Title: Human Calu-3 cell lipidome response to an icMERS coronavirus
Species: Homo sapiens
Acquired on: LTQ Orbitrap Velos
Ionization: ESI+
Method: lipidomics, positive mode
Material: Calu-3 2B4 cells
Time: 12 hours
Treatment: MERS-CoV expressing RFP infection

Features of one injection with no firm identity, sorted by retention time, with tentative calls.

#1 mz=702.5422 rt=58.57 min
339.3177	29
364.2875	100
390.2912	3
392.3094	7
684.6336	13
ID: A weak lead: PE 34:0, C39H78NO8P, [M+H-H2O]+.

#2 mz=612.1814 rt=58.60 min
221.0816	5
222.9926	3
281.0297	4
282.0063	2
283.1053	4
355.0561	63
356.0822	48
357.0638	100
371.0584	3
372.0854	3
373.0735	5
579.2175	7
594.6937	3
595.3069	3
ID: Reads as siloxane background ion. A better scan would help confirm this.

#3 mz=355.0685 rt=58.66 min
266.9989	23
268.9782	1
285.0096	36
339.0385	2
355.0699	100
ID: Reads as siloxane background ion.

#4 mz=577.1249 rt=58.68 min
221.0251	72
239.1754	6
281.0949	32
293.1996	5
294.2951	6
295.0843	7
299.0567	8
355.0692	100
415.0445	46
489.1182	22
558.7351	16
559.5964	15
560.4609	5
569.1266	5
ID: Reads as siloxane background ion. A better scan would help confirm this.

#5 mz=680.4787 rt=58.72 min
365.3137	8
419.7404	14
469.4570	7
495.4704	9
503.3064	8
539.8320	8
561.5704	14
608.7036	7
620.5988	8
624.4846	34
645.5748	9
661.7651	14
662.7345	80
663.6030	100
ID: Best ion formula, uncertain: C42H67NO4P+. Another ion of the same compound would help confirm this. Much of the strong signal is not assigned to this ion.

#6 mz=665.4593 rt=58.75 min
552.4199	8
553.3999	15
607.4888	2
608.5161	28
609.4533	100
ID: Best ion formula, uncertain: C42H64O4P+. What was isolated is the M+2 isotope of that ion.

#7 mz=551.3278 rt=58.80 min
282.2795	4
296.2950	4
299.3061	3
313.3216	3
383.1410	5	C22H24O4P+
439.2035	36	C26H32O4P+
495.2658	100	C30H40O4P+ (loss of C4H8)
496.2672	3
551.3293	12	C34H48O4P+ (precursor)
ID: [M+H]+ of C34H47O4P; best candidate, uncertain: bis(2,4-ditert-butylphenyl) phenyl phosphate, CC(C)(C)c1ccc(OP(=O)(Oc2ccccc2)Oc2ccc(C(C)(C)C)cc2C(C)(C)C)c(C(C)(C)C)c1. Likely class: Organic phosphoric acids and derivatives.
Candidates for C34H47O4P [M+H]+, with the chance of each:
  bis(2,4-ditert-butylphenyl) phenyl phosphate, CC(C)(C)c1ccc(OP(=O)(Oc2ccccc2)Oc2ccc(C(C)(C)C)cc2C(C)(C)C)c(C(C)(C)C)c1 (0.52)
  not listed (0.48)

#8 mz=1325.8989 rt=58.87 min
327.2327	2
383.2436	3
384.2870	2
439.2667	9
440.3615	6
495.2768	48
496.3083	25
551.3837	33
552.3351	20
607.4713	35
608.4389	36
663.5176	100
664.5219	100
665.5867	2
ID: Composition C84H127O8P2+; not identified further. Another ion of the same compound would help confirm this. Much of the strong signal is not assigned to this ion.

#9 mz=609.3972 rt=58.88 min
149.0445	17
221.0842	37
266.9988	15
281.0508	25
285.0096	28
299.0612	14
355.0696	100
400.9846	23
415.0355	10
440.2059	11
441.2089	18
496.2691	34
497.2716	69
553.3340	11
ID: Neutral losses: C4H8 to 553.3340. Low-mass fragments fit 149.0445 C5H9O5+.

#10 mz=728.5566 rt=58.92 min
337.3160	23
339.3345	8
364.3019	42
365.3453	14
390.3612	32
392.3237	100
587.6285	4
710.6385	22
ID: Best ion formula, uncertain: C41H79NO7P+. A better scan would help confirm this.

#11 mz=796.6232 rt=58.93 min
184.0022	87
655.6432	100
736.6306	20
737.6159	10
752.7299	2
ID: Best ion formula, uncertain: C46H87NO7P+. A better scan would help confirm this.

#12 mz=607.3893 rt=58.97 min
95.0853	2
383.1404	2
439.2031	24	C26H32O4P+
495.2656	100	C30H40O4P+
551.3287	26	C34H48O4P+ (loss of C4H8)
607.3909	2	C38H56O4P+ (precursor)
ID: Ion C38H56O4P+, likely [M+H]+ of C38H55O4P; structure open. Likely class: Organic phosphoric acids and derivatives.
Candidates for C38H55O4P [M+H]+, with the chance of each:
  CC(C)(C)c1ccc(OP(=O)(Oc2ccc(C(C)(C)C)cc2C(C)(C)C)Oc2ccc(C(C)(C)C)cc2C(C)(C)C)cc1 (in silico) (0.16)
  (2-tert-butylphenyl) bis(2,4-ditert-butylphenyl) phosphate, CC(C)(C)c1ccc(OP(=O)(Oc2ccccc2C(C)(C)C)Oc2ccc(C(C)(C)C)cc2C(C)(C)C)c(C(C)(C)C)c1 (0.04)
  not listed (0.80)

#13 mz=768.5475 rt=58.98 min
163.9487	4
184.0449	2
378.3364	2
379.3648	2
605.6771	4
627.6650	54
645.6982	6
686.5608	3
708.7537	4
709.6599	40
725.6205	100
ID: Composition C41H80NNaO8P+; not identified further. A better scan would help confirm this. Much of the strong signal is not assigned to this ion.

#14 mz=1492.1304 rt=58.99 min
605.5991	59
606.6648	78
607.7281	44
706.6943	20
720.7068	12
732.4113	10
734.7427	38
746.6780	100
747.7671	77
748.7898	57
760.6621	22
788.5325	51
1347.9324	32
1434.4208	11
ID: Best ion formula, uncertain: C82H161N2O16P2+. Another ion of the same compound would help confirm this. Much of the strong signal is not assigned to this ion.

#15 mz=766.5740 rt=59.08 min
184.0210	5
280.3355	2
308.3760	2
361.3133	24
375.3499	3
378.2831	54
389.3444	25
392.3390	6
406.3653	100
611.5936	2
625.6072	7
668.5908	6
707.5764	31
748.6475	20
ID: Best ion formula, uncertain: C44H81NO7P+. A better scan would help confirm this.

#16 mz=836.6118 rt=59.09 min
146.9817	98	C2H5NaO4P+
184.0733	38
265.2523	2
293.2841	3
467.2537	6	C23H41NaO6P+
495.2838	2
631.5653	54
653.5469	100
777.5402	28	C43H79NaO8P+ (loss of C3H9N)
836.6147	11	C46H88NNaO8P+ (precursor)
ID: Ion C46H88NNaO8P+, likely [M+Na]+ of C46H88NO8P; structure open. Likely class: Glycerophospholipids. A better scan would help confirm this.

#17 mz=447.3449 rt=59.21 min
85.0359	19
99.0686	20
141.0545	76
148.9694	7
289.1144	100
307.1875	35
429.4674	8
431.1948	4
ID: Best ion formula, uncertain: C28H47O4+. A better scan would help confirm this. Much of the strong signal is not assigned to this ion.

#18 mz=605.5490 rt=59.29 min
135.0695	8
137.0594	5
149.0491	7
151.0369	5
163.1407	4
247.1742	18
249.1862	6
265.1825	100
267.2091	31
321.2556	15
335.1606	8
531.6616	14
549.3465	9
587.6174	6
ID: Composition C39H73O4+; not identified further. A better scan would help confirm this.

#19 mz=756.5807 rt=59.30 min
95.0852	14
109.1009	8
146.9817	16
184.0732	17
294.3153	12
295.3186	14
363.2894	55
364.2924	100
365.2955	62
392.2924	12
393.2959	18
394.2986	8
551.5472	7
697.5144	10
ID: Low-mass fragments fit 109.1009 C8H13+, 95.0852 C7H11+.

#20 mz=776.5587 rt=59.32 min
120.9661	9
145.9978	3
164.0084	26	C2H8NNaO4P+
184.0734	100
185.0769	5
307.2996	5	C21H39O+
385.2740	13	C25H37O3+
392.2925	3
465.2374	8	C23H39NaO6P+
613.5557	9	C41H73O3+
635.5369	16	C41H72NaO3+
733.5138	54	C41H75NaO7P+ (loss of C2H5N)
734.5178	5
776.5486	15	C43H80NNaO7P+ (precursor)
ID: Best ion formula, uncertain: C43H80NNaO7P+. Another ion of the same compound would help confirm this.

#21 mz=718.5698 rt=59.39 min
184.0528	100
339.3293	16
340.3462	22
341.3490	11
365.3285	9
378.3481	61
379.3487	94
380.3315	48	C27H42N+
392.3905	27
393.3616	36
394.3568	19
577.6459	95
699.6789	11
700.6952	29
ID: Best ion formula, uncertain: C40H81NO7P+. A better scan would help confirm this.

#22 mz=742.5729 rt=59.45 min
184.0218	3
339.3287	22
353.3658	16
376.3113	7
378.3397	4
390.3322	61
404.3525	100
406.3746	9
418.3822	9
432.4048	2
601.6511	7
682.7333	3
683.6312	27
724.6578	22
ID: Best ion formula, uncertain: C42H81NO7P+. A better scan would help confirm this.

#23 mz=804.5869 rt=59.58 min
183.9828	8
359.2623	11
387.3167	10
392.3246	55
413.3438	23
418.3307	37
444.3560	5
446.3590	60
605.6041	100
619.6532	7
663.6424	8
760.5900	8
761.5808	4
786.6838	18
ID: Composition C47H83NO7P+; not identified further. A better scan would help confirm this.

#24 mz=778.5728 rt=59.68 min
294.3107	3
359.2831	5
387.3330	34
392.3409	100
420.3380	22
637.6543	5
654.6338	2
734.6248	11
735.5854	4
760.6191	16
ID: Composition C45H81NO7P+; not identified further. Likely class: Glycerophospholipids. A better scan would help confirm this.

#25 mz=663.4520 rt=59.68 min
439.2028	13	C26H32O4P+
495.2652	100	C30H40O4P+
551.3282	72	C34H48O4P+
607.3906	19	C38H56O4P+ (loss of C4H8)
ID: [M+H]+ of C42H63O4P; probably Tris(2,4-di-tert-butylphenyl)phosphate, CC(C)(C)c1ccc(OP(=O)(Oc2ccc(C(C)(C)C)cc2C(C)(C)C)Oc2ccc(C(C)(C)C)cc2C(C)(C)C)c(C(C)(C)C)c1 or a near isomer. Likely class: Organic phosphoric acids and derivatives.
Candidates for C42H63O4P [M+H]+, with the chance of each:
  Tris(2,4-di-tert-butylphenyl)phosphate, CC(C)(C)c1ccc(OP(=O)(Oc2ccc(C(C)(C)C)cc2C(C)(C)C)Oc2ccc(C(C)(C)C)cc2C(C)(C)C)c(C(C)(C)C)c1 (0.40)
  tris(3,5-ditert-butylphenyl) phosphate, CC(C)(C)c1cc(OP(=O)(Oc2cc(C(C)(C)C)cc(C(C)(C)C)c2)Oc2cc(C(C)(C)C)cc(C(C)(C)C)c2)cc(C(C)(C)C)c1 (0.04)
  not listed (0.56)

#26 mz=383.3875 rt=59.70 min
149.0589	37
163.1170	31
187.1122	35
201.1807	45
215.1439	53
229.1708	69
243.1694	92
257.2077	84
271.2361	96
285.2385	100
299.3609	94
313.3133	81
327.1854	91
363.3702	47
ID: Best ion formula, uncertain: C25H51O2+. A better scan would help confirm this. Much of the strong signal is not assigned to this ion.

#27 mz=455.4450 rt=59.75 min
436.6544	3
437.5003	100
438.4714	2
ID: Best ion formula, uncertain: C29H59O3+. A better scan would help confirm this. Much of the strong signal is not assigned to this ion.

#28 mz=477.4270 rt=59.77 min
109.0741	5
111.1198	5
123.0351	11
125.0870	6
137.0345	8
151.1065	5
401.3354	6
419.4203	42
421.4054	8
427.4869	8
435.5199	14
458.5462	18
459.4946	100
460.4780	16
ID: Best ion formula, uncertain: C29H58NaO3+. Another ion of the same compound would help confirm this.

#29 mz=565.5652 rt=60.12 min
281.2959	24	C18H37N2+
282.2795	100	C18H36NO+
283.2826	17
299.3063	37	C18H39N2O+
300.3096	6
309.3271	23	C20H41N2+
310.3104	96	C20H40NO+
311.3139	19
327.3372	38	C20H43N2O+
328.3406	7
565.5692	2	C36H73N2O2+ (precursor)
ID: [M+H]+ of C36H72N2O2; probably N-[2-(hexadecanoylamino)ethyl]octadecanamide, CCCCCCCCCCCCCCCCCC(=O)NCCNC(=O)CCCCCCCCCCCCCCC or a near isomer. Likely class: Fatty Acyls.
Candidates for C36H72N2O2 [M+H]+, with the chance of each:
  N-[2-(hexadecanoylamino)ethyl]octadecanamide, CCCCCCCCCCCCCCCCCC(=O)NCCNC(=O)CCCCCCCCCCCCCCC (0.73)
  not listed (0.27)
